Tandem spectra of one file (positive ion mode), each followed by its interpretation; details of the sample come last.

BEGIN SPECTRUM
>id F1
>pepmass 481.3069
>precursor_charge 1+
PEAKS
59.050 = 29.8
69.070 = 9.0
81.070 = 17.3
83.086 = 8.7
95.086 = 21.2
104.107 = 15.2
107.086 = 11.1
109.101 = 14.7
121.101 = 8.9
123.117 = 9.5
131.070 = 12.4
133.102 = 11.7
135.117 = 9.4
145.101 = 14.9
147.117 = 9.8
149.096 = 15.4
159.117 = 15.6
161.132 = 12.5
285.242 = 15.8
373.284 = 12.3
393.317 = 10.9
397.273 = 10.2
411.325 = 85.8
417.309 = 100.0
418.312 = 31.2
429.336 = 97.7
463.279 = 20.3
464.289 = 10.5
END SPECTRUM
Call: By mass alone: 161.132 C12H17+, 159.117 C12H15+, 147.117 C11H15+, 145.101 C11H13+, 135.117 C10H15+, 133.102 C10H13+, 123.117 C9H15+, 121.101 C9H13+, 109.101 C8H13+, 107.086 C8H11+, 104.107 C5H14NO+, 95.086 C7H11+, 83.086 C6H11+, 81.070 C6H9+, 69.070 C5H9+, 59.050 C3H7O+. Often a marker: 104.107 (choline); isomers are possible. Elutes at 306 s.

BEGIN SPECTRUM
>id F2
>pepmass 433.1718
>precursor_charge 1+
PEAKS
69.070 = 2.7 [C5H9+]
70.065 = 18.3 [C4H8N+]
72.081 = 10.1 [C4H10N+]
81.070 = 2.8 [C6H9+]
84.044 = 1.7 [C4H6NO+]
84.081 = 1.7 [C5H10N+]
86.097 = 32.1 [C5H12N+]
95.085 = 2.3 [C7H11+]
105.070 = 1.8 [C8H9+]
107.049 = 2.0 [C7H7O+]
110.071 = 2.9
116.070 = 6.8 [C5H10NO2+]
120.080 = 9.1 [C8H10N+]
121.101 = 2.5 [C9H13+]
123.116 = 1.8 [C9H15+]
129.102 = 2.0 [C6H13N2O+]
137.059 = 1.9 [C8H9O2+]
137.096 = 2.1 [C9H13O+]
147.117 = 2.7 [C11H15+]
150.091 = 1.8 [C9H12NO+]
156.080 = 1.8 [C11H10N+]
177.054 = 1.8 [C10H9O3+]
197.128 = 2.3 [C10H17N2O2+]
223.144 = 1.9
235.107 = 1.9 [C12H15N2O3+]
361.182 = 6.8
415.311 = 1.7
433.171 = 100.0 [precursor]
END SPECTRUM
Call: Tentative composition C23H26N2NaO5+. This scan alone may not settle the call. Elutes at 175 s.

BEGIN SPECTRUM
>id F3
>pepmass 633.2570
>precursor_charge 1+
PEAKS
86.097 = 4.6 [C5H12N+]
111.112 = 3.5
140.068 = 23.5 [C5H8N4O+•]
190.087 = 4.5 [C11H12NO2+]
205.098 = 5.4 [C11H13N2O2+]
253.097 = 3.9
255.112 = 16.3 [C15H15N2O2+]
259.119 = 4.1
271.144 = 5.1 [C16H19N2O2+]
299.138 = 100.0 [C17H19N2O3+]
300.142 = 16.8
326.124 = 4.8 [C15H20NO7+]
427.151 = 5.5
630.649 = 3.8
633.256 = 7.5 [precursor]
END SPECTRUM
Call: Tentative composition C33H37N4O9+. Elutes at 261 s.

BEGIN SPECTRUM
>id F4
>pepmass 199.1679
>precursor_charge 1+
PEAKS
55.935 = 4.9
57.034 = 100.0 [C3H5O+]
58.037 = 4.0
67.055 = 3.3
69.070 = 5.6 [C5H9+]
74.097 = 14.7
75.044 = 10.2 [C3H7O2+]
81.070 = 6.6 [C6H9+]
83.086 = 3.7
85.065 = 6.7 [C5H9O+]
88.968 = 6.0
100.076 = 4.8
106.992 = 5.0
107.086 = 3.7
107.950 = 3.1
109.101 = 17.1 [C8H13+ (loss of C4H10O2)]
121.101 = 3.6
123.117 = 10.2 [C9H15+ (loss of C3H8O2)]
125.002 = 7.9
128.951 = 30.1
135.945 = 8.7
146.961 = 15.1
153.956 = 4.1
158.003 = 6.5
158.961 = 11.3
163.148 = 3.1
176.971 = 3.4
181.159 = 6.9 [C12H21O+ (loss of H2O)]
END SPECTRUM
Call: Likely formula C12H22O2 ([M+H]+, ion C12H23O2+). Elutes at 261 s.

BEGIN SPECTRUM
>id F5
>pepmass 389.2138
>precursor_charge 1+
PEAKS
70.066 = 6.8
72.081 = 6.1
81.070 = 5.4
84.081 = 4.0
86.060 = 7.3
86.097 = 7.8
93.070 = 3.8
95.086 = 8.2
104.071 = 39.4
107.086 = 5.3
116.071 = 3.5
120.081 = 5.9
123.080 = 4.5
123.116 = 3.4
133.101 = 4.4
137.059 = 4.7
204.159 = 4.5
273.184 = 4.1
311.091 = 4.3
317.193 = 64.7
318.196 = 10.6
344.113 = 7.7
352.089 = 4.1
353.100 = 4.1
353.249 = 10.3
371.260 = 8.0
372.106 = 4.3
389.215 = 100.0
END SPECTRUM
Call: By mass alone: 133.101 C10H13+, 123.116 C9H15+, 120.081 C8H10N+, 116.071 C5H10NO2+, 107.086 C8H11+, 104.071 C4H10NO2+, 95.086 C7H11+, 93.070 C7H9+, 86.097 C5H12N+, 86.060 C4H8NO+, 84.081 C5H10N+, 81.070 C6H9+, 72.081 C4H10N+, 70.066 C4H8N+. Elutes at 183 s.

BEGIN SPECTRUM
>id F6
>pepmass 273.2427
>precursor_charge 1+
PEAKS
55.055 = 25.1 [C4H7+]
57.070 = 91.0 [C4H9+]
67.054 = 32.3 [C5H7+]
69.070 = 90.1 [C5H9+]
71.086 = 66.0 [C5H11+]
81.070 = 79.1 [C6H9+]
83.086 = 95.0 [C6H11+]
85.101 = 39.3 [C6H13+]
90.055 = 100.0
93.070 = 37.1 [C7H9+]
95.086 = 76.4 [C7H11+]
97.065 = 29.6 [C6H9O+]
97.101 = 79.7 [C7H13+]
107.085 = 45.6 [C8H11+]
109.101 = 52.3 [C8H13+]
111.080 = 25.3 [C7H11O+]
121.101 = 50.4 [C9H13+]
123.117 = 26.4 [C9H15+]
125.096 = 24.5 [C8H13O+]
135.117 = 79.1 [C10H15+]
139.112 = 35.6 [C9H15O+]
149.133 = 57.6 [C11H17+]
153.128 = 23.4
155.975 = 29.1
163.148 = 33.2
219.211 = 78.0 [C16H27+ (loss of 3 H2O)]
230.140 = 21.7
237.221 = 43.2 [C16H29O+ (loss of 2 H2O)]
END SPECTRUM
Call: Likely formula C16H32O3 ([M+H]+, ion C16H33O3+). Likely class: Fatty Acyls. Elutes at 308 s.

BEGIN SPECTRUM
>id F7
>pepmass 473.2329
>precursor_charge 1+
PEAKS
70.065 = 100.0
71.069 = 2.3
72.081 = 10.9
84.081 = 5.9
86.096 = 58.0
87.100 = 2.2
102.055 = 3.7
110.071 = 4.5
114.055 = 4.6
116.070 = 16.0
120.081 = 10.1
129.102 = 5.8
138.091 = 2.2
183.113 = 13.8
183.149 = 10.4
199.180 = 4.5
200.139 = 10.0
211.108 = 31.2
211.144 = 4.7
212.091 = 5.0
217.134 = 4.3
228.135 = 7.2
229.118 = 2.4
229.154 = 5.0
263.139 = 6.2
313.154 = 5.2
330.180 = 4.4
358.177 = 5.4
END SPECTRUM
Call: By mass alone: 120.081 C8H10N+, 116.070 C5H10NO2+, 86.096 C5H12N+, 84.081 C5H10N+, 72.081 C4H10N+, 70.065 C4H8N+. Often a marker: 86.096 (leucine or isoleucine immonium), 70.065 (proline immonium); isomers are possible. Elutes at 160 s.

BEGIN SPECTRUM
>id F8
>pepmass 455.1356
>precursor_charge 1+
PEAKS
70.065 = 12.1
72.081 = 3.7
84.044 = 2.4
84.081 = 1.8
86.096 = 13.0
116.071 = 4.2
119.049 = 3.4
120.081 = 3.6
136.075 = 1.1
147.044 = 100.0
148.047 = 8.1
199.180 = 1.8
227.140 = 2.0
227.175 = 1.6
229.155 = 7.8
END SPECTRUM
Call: By mass alone: 86.096 C5H12N+, 70.065 C4H8N+. Elutes at 169 s.

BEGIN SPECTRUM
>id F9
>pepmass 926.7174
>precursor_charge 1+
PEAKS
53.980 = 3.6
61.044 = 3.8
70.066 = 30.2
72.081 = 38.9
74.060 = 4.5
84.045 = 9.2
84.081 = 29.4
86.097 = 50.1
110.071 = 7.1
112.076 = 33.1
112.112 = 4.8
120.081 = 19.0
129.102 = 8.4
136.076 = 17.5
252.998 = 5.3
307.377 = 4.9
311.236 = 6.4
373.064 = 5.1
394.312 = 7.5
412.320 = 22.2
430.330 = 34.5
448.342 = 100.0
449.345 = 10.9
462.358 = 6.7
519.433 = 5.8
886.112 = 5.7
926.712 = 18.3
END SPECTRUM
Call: By mass alone: 120.081 C8H10N+, 86.097 C5H12N+, 84.081 C5H10N+, 84.045 C4H6NO+, 72.081 C4H10N+, 70.066 C4H8N+. Often a marker: 120.081 (phenylalanine immonium), 86.097 (leucine or isoleucine immonium), 84.081 (lysine or pipecolate immonium); isomers are possible. Elutes at 250 s.

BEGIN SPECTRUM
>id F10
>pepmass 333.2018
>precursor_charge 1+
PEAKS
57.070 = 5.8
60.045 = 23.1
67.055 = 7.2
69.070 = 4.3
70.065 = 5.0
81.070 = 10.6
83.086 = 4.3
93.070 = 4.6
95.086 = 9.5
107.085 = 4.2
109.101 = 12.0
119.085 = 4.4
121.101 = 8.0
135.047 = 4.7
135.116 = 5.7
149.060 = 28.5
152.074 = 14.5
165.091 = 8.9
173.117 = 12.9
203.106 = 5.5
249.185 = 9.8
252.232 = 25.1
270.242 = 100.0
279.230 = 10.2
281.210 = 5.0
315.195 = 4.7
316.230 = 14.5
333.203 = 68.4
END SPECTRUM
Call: Tentative composition C18H30NaO4+. This scan alone may not settle the call. Much of the strong signal is not assigned to this ion. Elutes at 272 s.

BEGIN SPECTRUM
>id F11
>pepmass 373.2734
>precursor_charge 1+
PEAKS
74.024 = 33.0
81.070 = 27.3 [C6H9+]
93.070 = 15.9 [C7H9+]
95.085 = 26.1 [C7H11+]
105.070 = 15.5 [C8H9+]
107.085 = 23.4 [C8H11+]
109.101 = 17.1 [C8H13+]
119.085 = 18.5 [C9H11+]
121.101 = 16.2 [C9H13+]
133.101 = 15.0 [C10H13+]
135.117 = 17.0 [C10H15+]
145.101 = 18.1 [C11H13+]
147.117 = 23.8 [C11H15+]
149.132 = 14.7 [C11H17+]
159.117 = 28.0 [C12H15+]
161.132 = 22.2 [C12H17+]
173.133 = 14.3 [C13H17+]
177.127 = 32.6 [C12H17O+]
194.154 = 10.6
199.148 = 13.7 [C15H19+]
212.165 = 15.1
213.164 = 15.9 [C16H21+]
276.232 = 10.6
294.242 = 32.0
337.254 = 12.3 [C24H33O+ (loss of 2 H2O)]
355.263 = 100.0 [C24H35O2+ (loss of H2O)]
356.266 = 30.4
373.275 = 26.9 [precursor]
END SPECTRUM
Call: Tentative composition C24H37O3+. Elutes at 212 s.

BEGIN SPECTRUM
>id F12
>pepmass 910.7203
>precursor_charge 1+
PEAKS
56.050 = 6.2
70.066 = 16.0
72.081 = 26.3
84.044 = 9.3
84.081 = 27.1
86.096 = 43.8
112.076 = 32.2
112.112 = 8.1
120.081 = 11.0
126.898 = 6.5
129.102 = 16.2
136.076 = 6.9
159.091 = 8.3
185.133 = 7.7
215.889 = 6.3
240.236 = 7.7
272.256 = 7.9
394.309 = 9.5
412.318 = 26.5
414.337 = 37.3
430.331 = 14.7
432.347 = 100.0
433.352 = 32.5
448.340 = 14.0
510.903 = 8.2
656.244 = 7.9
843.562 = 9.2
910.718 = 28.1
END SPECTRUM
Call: By mass alone: 159.091 C10H11N2+, 136.076 C8H10NO+, 120.081 C8H10N+, 112.112 C7H14N+, 86.096 C5H12N+, 84.081 C5H10N+, 84.044 C4H6NO+, 72.081 C4H10N+, 70.066 C4H8N+, 56.050 C3H6N+. Often a marker: 86.096 (leucine or isoleucine immonium), 84.081 (lysine or pipecolate immonium), 70.066 (proline immonium); isomers are possible. Elutes at 266 s.

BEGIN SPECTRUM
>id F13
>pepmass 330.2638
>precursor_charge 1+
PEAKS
67.055 = 46.8 [C5H7+]
69.070 = 24.5 [C5H9+]
70.066 = 24.2 [C4H8N+]
79.055 = 22.9 [C6H7+]
81.070 = 63.5 [C6H9+]
83.086 = 23.2 [C6H11+]
86.096 = 21.0 [C5H12N+]
93.070 = 45.5 [C7H9+]
95.085 = 67.5 [C7H11+]
107.049 = 51.8 [C7H7O+]
107.085 = 49.2 [C8H11+]
109.101 = 41.5 [C8H13+]
119.086 = 22.6 [C9H11+]
121.101 = 82.9 [C9H13+]
125.096 = 29.5 [C8H13O+]
133.101 = 24.8 [C10H13+]
135.117 = 56.8 [C10H15+]
139.112 = 22.5 [C9H15O+]
145.101 = 20.6 [C11H13+]
147.117 = 27.4 [C11H15+]
149.132 = 22.9 [C11H17+]
173.117 = 29.3 [C9H17O3+]
249.092 = 30.4
277.085 = 87.1
277.216 = 74.1 [C18H29O2+ (loss of 2 H2O + NH3)]
295.095 = 100.0
295.227 = 25.7 [C18H31O3+ (loss of H2O + NH3)]
330.263 = 19.5 [precursor]
END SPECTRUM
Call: The ion is C18H36NO4+. This scan alone may not settle the call. Elutes at 181 s.

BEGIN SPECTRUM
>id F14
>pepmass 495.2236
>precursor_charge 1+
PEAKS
56.050 = 4.3 [C3H6N+]
70.065 = 50.0 [C4H8N+]
72.081 = 30.3 [C4H10N+]
84.044 = 5.1 [C4H6NO+]
84.081 = 19.4 [C5H10N+]
86.097 = 77.7 [C5H12N+]
102.055 = 2.8
104.053 = 3.9
110.071 = 14.3 [C5H8N3+]
116.071 = 26.7 [C5H10NO2+]
120.081 = 23.2 [C8H10N+]
129.102 = 8.1 [C6H13N2O+]
130.065 = 3.2 [C9H8N+]
132.102 = 4.8 [C6H14NO2+]
136.076 = 10.7 [C8H10NO+]
140.068 = 3.0
159.092 = 3.7 [C10H11N2+]
173.128 = 4.8 [C8H17N2O2+]
187.143 = 2.7
215.036 = 8.1
251.100 = 32.4
295.158 = 2.6
352.162 = 26.0 [C18H23N3NaO3+]
378.163 = 3.4 [C16H25N3NaO6+]
396.174 = 2.8
398.169 = 37.3
399.174 = 4.6
495.220 = 100.0 [precursor]
END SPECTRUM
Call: Likely formula C24H32N4O6 ([M+Na]+, ion C24H32N4NaO6+). Elutes at 159 s.
Structure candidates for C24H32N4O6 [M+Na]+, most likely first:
- CC(=O)NC(C)C(=O)N1CCCC1C(=O)NC(Cc1ccccc1)C(=O)N1CCCC1C(=O)O (in silico) 12%
- something else 88%

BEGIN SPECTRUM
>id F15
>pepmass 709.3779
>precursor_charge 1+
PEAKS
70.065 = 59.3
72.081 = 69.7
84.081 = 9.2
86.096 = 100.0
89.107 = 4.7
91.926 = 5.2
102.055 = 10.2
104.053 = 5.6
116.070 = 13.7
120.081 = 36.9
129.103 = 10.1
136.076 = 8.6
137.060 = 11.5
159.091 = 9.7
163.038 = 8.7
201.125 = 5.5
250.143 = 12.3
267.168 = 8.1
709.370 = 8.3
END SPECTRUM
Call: By mass alone: 159.091 C10H11N2+, 129.103 C6H13N2O+, 120.081 C8H10N+, 116.070 C5H10NO2+, 102.055 C4H8NO2+, 86.096 C5H12N+, 84.081 C5H10N+, 72.081 C4H10N+, 70.065 C4H8N+. Often a marker: 120.081 (phenylalanine immonium), 86.096 (leucine or isoleucine immonium), 70.065 (proline immonium); isomers are possible. Elutes at 169 s.

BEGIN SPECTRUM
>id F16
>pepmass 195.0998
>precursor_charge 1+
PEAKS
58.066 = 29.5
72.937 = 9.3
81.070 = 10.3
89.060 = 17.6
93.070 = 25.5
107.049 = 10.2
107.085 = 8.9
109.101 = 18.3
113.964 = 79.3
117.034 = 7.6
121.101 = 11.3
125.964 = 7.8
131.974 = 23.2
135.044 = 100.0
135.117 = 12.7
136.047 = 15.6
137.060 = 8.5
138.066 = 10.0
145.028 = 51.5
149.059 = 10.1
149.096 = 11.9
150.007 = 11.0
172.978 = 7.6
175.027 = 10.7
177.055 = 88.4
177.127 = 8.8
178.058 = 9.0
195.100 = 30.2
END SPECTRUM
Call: Tentative composition C9H16NaO3+. The call may need more than this one scan. Much of the strong signal is not assigned to this ion. Elutes at 163 s.

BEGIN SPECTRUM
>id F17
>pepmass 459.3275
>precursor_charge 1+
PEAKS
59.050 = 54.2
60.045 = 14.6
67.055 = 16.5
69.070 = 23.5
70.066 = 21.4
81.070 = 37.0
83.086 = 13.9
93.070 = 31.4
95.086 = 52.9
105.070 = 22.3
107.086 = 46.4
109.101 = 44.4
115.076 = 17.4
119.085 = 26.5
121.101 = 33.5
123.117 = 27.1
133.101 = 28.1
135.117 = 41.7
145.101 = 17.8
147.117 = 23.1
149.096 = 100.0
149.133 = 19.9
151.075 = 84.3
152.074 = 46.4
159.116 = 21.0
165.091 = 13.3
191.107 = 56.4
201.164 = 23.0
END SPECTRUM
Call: By mass alone: 159.116 C12H15+, 149.133 C11H17+, 147.117 C11H15+, 145.101 C11H13+, 135.117 C10H15+, 133.101 C10H13+, 123.117 C9H15+, 121.101 C9H13+, 119.085 C9H11+, 115.076 C6H11O2+, 109.101 C8H13+, 107.086 C8H11+, 105.070 C8H9+, 95.086 C7H11+, 93.070 C7H9+, 83.086 C6H11+, 81.070 C6H9+, 70.066 C4H8N+, 69.070 C5H9+, 67.055 C5H7+, 60.045 C2H6NO+, 59.050 C3H7O+. Often a marker: 70.066 (proline immonium); isomers are possible. Elutes at 307 s.

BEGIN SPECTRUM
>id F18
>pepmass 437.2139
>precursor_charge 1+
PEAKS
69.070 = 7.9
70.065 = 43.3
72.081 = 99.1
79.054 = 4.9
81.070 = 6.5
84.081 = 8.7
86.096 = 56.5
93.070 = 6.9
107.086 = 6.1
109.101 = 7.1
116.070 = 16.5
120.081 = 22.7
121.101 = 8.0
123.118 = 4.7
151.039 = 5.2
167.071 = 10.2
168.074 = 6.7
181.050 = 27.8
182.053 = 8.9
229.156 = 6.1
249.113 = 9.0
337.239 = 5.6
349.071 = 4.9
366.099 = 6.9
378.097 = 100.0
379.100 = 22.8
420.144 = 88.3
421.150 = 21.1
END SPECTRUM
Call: By mass alone: 121.101 C9H13+, 120.081 C8H10N+, 116.070 C5H10NO2+, 109.101 C8H13+, 107.086 C8H11+, 93.070 C7H9+, 86.096 C5H12N+, 84.081 C5H10N+, 81.070 C6H9+, 72.081 C4H10N+, 70.065 C4H8N+, 69.070 C5H9+. Often a marker: 120.081 (phenylalanine immonium), 86.096 (leucine or isoleucine immonium), 70.065 (proline immonium); isomers are possible. Elutes at 175 s.

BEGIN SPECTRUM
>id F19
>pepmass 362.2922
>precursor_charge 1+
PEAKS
67.055 = 28.8 [C5H7+]
71.049 = 100.0 [C4H7O+]
71.086 = 15.4 [C5H11+]
81.070 = 50.2 [C6H9+]
83.086 = 12.3 [C6H11+]
91.054 = 33.4 [C7H7+]
93.070 = 14.0 [C7H9+]
95.086 = 20.1 [C7H11+]
97.101 = 16.8 [C7H13+]
99.081 = 20.6 [C6H11O+]
107.085 = 11.6 [C8H11+]
109.101 = 25.2 [C8H13+]
123.117 = 21.9 [C9H15+]
125.096 = 25.0 [C8H13O+]
135.117 = 16.3 [C10H15+]
149.132 = 14.1 [C11H17+]
151.111 = 12.5 [C10H15O+]
155.107 = 24.5 [C9H15O2+]
155.143 = 59.8 [C10H19O+]
159.117 = 19.1 [C12H15+]
173.117 = 58.0 [C9H17O3+]
177.128 = 12.2 [C12H17O+]
189.112 = 27.7 [C9H17O4+]
195.138 = 21.5 [C12H19O2+]
209.154 = 10.7
227.164 = 57.8
270.242 = 17.3 [C16H32NO2+ (loss of C3H8O3)]
277.215 = 28.1 [C18H29O2+ (loss of CH11NO3)]
END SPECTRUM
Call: A weak lead: FA 19:1;O3, C19H36O5, [M+NH4]+. This scan alone may not settle the call. Elutes at 258 s.

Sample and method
Species: Mus musculus
Instrument: Q Exactive
Sample: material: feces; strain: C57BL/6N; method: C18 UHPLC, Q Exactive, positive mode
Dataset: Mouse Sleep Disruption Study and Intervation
Tags: Sleep Disruption
Accession: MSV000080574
